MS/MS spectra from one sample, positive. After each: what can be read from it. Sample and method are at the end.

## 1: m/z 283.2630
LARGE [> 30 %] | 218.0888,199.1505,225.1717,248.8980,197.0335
Best ion formula, uncertain: C18H35O2+. Some main peaks are unassigned, so the spectrum may be mixed. RT = 516 s

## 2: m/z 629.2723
LARGE [> 30 %] | 629.2711 [C36H38N4NaO5+ precursor]
MEDIUM [10–30 %] | 266.1376 [C14H20NO4+]
SMALL [≤ 10 %] | 308.1487 [C16H22NO5+],572.3842,571.4102,262.1410 [C13H21NNaO3+],248.1272 [C14H18NO3+],293.1711 [C15H26NaO4+],514.3433,566.2917,239.1788 [C18H23+],234.1420,216.1381 [C14H18NO+],624.3229
Best ion formula, uncertain: C36H38N4NaO5+. Another ion of the same compound would help confirm this. RT = 541 s

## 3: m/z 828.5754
LARGE [> 30 %] | 184.0726 [C5H15NO4P+]
MEDIUM [10–30 %] | 828.5811 [C45H83NO10P+ precursor],825.5932
SMALL [≤ 10 %] | 768.5646,184.1560,313.2678,367.1724,499.3506,772.5436,299.2537,802.4333,674.4488,275.9803,199.1493
Best ion formula, uncertain: C45H83NO10P+. RT = 534 s

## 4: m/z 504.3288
LARGE [> 30 %] | 444.3089 [C25H43NNaO4+],504.3286 [C27H47NNaO6+ precursor],254.1374 [C13H20NO4+],332.1805,445.3185 [C27H43NO4+•]
MEDIUM [10–30 %] | 190.1210 [C10H17NNaO+],236.1302,392.1993,333.1888,287.1701,208.1268,388.2506,330.1653,305.1647
C27H47NNaO6+; most likely C27H47NO6 as [M+Na]+. No structure assigned. This scan alone may not settle the call. RT = 504 s

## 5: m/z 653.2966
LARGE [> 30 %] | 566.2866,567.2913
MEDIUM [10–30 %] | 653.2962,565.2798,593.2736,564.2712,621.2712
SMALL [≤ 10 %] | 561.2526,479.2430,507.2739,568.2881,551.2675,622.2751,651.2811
C37H41N4O7+; most likely C37H40N4O7 as [M+H]+. No structure assigned. RT = 537 s

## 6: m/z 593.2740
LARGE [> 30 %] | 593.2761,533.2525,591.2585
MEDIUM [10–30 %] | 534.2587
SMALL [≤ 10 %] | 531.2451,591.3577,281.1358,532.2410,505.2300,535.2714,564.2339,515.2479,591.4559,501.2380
Best ion formula, uncertain: C35H37N4O5+. This scan alone may not settle the call. RT = 515 s

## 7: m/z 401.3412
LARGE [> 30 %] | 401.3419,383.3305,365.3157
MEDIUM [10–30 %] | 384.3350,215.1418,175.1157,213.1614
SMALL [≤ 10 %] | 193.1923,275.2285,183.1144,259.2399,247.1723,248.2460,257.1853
Ion formula C27H45O2+; adduct and structure open. RT = 539 s

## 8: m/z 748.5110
LARGE [> 30 %] | 573.4864 [C37H65O4+],574.4870
MEDIUM [10–30 %] | 392.1800,507.4004,313.2722 [C19H37O3+],575.4972,317.2472 [C21H33O2+],318.1474
SMALL [≤ 10 %] | 279.2309 [C18H31O2+],261.2184,508.4064,748.5024,607.4908 [C37H67O6+],745.4694
Best ion formula, uncertain: C39H75NO10P+. RT = 539 s

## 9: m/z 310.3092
LARGE [> 30 %] | 228.2322 [C14H30NO+]
MEDIUM [10–30 %] | 169.8679,258.8605,221.8711
SMALL [≤ 10 %] | 199.1086,229.2188,188.1132,234.0603,223.1328,284.2129
C20H40NO+; most likely C20H39NO as [M+H]+. No structure assigned. This scan alone may not settle the call. RT = 511 s.
Structure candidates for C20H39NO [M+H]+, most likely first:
- N-cyclohexyltetradecanamide, CCCCCCCCCCCCCC(=O)NC1CCCCC1 0.42
- not listed 0.58

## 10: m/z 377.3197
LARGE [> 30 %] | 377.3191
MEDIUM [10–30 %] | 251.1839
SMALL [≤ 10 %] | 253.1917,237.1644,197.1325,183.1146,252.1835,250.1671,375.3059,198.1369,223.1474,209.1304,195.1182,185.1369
Best ion formula, uncertain: C28H41+. This scan alone may not settle the call. RT = 536 s

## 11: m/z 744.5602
LARGE [> 30 %] | 601.5170 [C39H69O4+],272.2586 [C16H34NO2+],292.2612,602.5195
MEDIUM [10–30 %] | 257.2258 [C19H29+],310.2721,274.2542,546.4865 [C35H64NO3+],603.5331 [C39H71O4+],275.2353,245.2249,247.2408 [C18H31+],280.2657,195.0040
Best ion formula, uncertain: C41H78NO10+. This scan alone may not settle the call. RT = 520 s

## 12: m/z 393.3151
LARGE [> 30 %] | 249.1635 [C19H21+],250.1707 [C19H22+•],235.1473 [C18H19+],375.3071,251.1794 [C19H23+],223.1490 [C17H19+],209.1327 [C16H17+]
MEDIUM [10–30 %] | 376.3070,208.1234,195.1147,234.1380,222.1417,220.1236 [C17H16+•],207.1153
Best ion formula, uncertain: C28H41O+. RT = 526 s

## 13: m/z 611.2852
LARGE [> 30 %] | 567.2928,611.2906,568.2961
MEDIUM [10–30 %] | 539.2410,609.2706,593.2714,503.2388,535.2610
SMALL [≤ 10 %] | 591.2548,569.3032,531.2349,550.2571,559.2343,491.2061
Best ion formula, uncertain: C35H39N4O6+. This scan alone may not settle the call. RT = 499 s

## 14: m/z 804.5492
LARGE [> 30 %] | 745.4803 [C41H71NaO8P+],622.4944,621.4872,184.0720 [C9H12O4+•],804.5545 [C44H80NNaO8P+ precursor]
MEDIUM [10–30 %] | 746.4720 [C40H70NNaO8P+],600.5093,623.4887,747.4747,465.2329,663.4628 [C38H66NO6P+•],599.5157,747.5096,185.0777
Best ion formula, uncertain: C44H80NNaO8P+. Class: Glycerophospholipids. RT = 541 s

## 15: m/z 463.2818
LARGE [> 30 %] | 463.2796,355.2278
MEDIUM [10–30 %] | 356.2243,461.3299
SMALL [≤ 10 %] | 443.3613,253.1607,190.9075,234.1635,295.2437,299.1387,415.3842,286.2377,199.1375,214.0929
Best ion formula, uncertain: C28H40NaO4+. This scan alone may not settle the call. RT = 513 s

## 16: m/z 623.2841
LARGE [> 30 %] | 623.2852 [C36H39N4O6+ precursor],621.2679
MEDIUM [10–30 %] | 561.2493 [C34H33N4O4+],563.2641 [C34H35N4O4+],545.2524 [C34H33N4O3+],593.2729 [C35H37N4O5+]
SMALL [≤ 10 %] | 605.2764 [C36H37N4O5+],564.2633 [C35H36N2O5+•],562.2508,546.2609,533.2552 [C33H33N4O3+],620.2577,501.2179 [C33H29N2O3+],594.2760
C36H39N4O6+; most likely C36H38N4O6 as [M+H]+. No structure assigned. This scan alone may not settle the call. RT = 507 s.
Structure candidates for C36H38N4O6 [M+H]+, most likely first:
- C=Cc1c(C)c2cc3nc(cc4nc(cc5[nH]c(cc1[nH]2)c(C)c5CCC(=O)O)C(CCC(=O)O)=C4C)C(C)=C3C(C)OC(C)=O 0.13
- CCC1=C(C)C(=O)NC1=Cc1[nH]c(C#CC#Cc2[nH]c(C=C3NC(=O)C(C)=C3CC)c(C)c2CCC(=O)O)c(CCC(=O)O)c1C 0.11
- C=Cc1c(C)c2cc3nc(cc4nc(cc5[nH]c(cc1[nH]2)c(C)c5C(C)OC(C)=O)C(C)=C4CCC(=O)O)C(CCC(=O)O)=C3C 0.05
- C=Cc1c(C)c2cc3nc(c(CC(=O)OC)c4nc(cc5[nH]c(cc1[nH]2)c(C)c5CC)C(C)=C4C(=O)OC)C(CCC(=O)O)=C3C 0.03
- CC1=C(CCC(=O)O)c2cc3nc(cc4[nH]c(cc5[nH]c(cc1n2)c(C)c5C(C)C=O)c(C)c4C(C)C=O)C(C)=C3CCC(=O)O 0.03
- not listed 0.65

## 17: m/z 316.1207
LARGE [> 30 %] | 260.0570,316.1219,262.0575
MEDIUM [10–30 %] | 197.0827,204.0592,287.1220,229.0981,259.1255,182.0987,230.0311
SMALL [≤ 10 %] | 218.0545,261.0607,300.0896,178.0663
Best ion formula, uncertain: C17H19ClN3O+. RT = 542 s

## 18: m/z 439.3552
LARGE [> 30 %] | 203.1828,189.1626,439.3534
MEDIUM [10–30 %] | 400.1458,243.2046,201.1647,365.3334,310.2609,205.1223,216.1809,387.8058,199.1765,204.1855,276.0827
Ion formula C30H47O2+; adduct and structure open. This scan alone may not settle the call. Some main peaks are unassigned, so the spectrum may be mixed. RT = 516 s

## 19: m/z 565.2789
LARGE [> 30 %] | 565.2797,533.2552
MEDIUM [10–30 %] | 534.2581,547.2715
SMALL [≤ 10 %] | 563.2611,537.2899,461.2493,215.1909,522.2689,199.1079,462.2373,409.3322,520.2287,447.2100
Ion formula C34H37N4O4+; adduct and structure open. This scan alone may not settle the call. RT = 512 s

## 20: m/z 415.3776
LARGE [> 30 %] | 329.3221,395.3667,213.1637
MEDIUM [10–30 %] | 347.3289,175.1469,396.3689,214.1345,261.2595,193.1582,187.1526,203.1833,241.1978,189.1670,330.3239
Best ion formula, uncertain: C25H51O4+. This scan alone may not settle the call. Some main peaks are unassigned, so the spectrum may be mixed. RT = 525 s

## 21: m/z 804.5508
LARGE [> 30 %] | 621.4865,745.4785 [C41H71NaO8P+],622.4852
MEDIUM [10–30 %] | 746.4857 [C41H72NaO8P+•],599.5018,804.5502 [C44H80NNaO8P+ precursor],184.0719 [C9H12O4+•],600.4985,747.4855
SMALL [≤ 10 %] | 623.4910,465.2379,502.3361,743.4616,624.5081
A weak lead: PC 36:4, C44H80NO8P, [M+Na]+. RT = 508 s

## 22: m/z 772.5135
LARGE [> 30 %] | 597.4893 [C39H65O4+],598.4927 [C35H69NO4P+],184.0725 [C5H15NO4P+]
MEDIUM [10–30 %] | 335.2615 [C24H33N+•],392.1776,374.1747 [C24H24NO3+],613.4825,220.1648,241.2001,304.2678,180.1353,614.4897 [C35H69NO5P+],654.4149 [C35H61NO8P+],337.2753
Best ion formula, uncertain: C41H75NO10P+. RT = 520 s

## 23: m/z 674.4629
LARGE [> 30 %] | 323.1879 [C21H25NO2+•],267.1242 [C17H17NO2+•],415.1723,527.2980,471.2379
MEDIUM [10–30 %] | 324.1846,268.1299,219.1711,433.1836 [C23H29O8+],528.2933,416.1806 [C23H28O7+•],489.2480 [C27H37O8+],512.4239 [C37H54N+]
SMALL [≤ 10 %] | 325.1968
Best ion formula, uncertain: C39H64NO8+. Another ion of the same compound would help confirm this. RT = 493 s

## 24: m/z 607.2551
LARGE [> 30 %] | 607.2562 [C35H35N4O6+ precursor]
MEDIUM [10–30 %] | 547.2358 [C33H31N4O4+],548.2408
SMALL [≤ 10 %] | 549.2484 [C33H33N4O4+],475.2133 [C30H27N4O2+],550.2603,519.2396 [C32H31N4O3+],476.2279,531.2361,534.2150 [C33H30N2O5+•],589.2546,503.2424,533.2257,590.2408
Best ion formula, uncertain: C35H35N4O6+. RT = 506 s.
Structure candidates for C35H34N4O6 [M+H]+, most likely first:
- C=Cc1c(C)c2cc3nc(cc4[nH]c(cc5nc(cc1[nH]2)C(C)=C5CCC(=O)O)c(C)c4C=CC(=O)O)C(CCC(=O)O)=C3C 0.13
- not listed 0.87

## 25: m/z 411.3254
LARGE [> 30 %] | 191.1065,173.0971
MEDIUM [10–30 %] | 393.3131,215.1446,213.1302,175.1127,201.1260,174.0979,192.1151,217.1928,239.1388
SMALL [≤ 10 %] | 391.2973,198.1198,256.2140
Ion formula C28H43O2+; adduct and structure open. RT = 511 s

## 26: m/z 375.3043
LARGE [> 30 %] | 249.1655,250.1718 [C19H22+•],375.3043 [C28H39+ precursor],235.1479 [C18H19+],251.1776,223.1501,209.1331 [C16H17+]
MEDIUM [10–30 %] | 197.1317 [C15H17+],196.1235 [C15H16+•],234.1398 [C18H18+•],211.1490 [C16H19+],207.1152,236.1569 [C18H20+•],224.1543
Best ion formula, uncertain: C28H39+. Possibly formed in the source. RT = 525 s

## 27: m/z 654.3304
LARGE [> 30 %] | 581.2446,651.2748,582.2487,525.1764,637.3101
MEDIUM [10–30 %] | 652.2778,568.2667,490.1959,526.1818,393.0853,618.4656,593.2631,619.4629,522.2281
Best ion formula, uncertain: C33H54NO8P2+. This spectrum alone may not be enough to confirm it. RT = 501 s

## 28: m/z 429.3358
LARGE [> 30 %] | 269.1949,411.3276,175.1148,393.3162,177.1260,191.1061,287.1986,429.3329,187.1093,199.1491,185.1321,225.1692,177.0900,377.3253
Ion formula C28H45O3+; adduct and structure open. RT = 535 s

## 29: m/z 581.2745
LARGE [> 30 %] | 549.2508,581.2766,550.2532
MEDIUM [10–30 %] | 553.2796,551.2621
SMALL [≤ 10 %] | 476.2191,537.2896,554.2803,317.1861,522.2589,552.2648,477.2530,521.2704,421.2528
Neutral losses: CO to 553.2796, CH2O to 551.2621. RT = 509 s

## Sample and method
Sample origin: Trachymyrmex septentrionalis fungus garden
MS platform: maXis
Study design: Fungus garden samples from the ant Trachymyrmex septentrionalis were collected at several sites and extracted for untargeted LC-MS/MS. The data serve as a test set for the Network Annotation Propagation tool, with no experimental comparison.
Extract: dichloromethane/methanol
Method: C18 reversed phase, ESI, maXis Q-TOF
Material: fungus garden
Dataset: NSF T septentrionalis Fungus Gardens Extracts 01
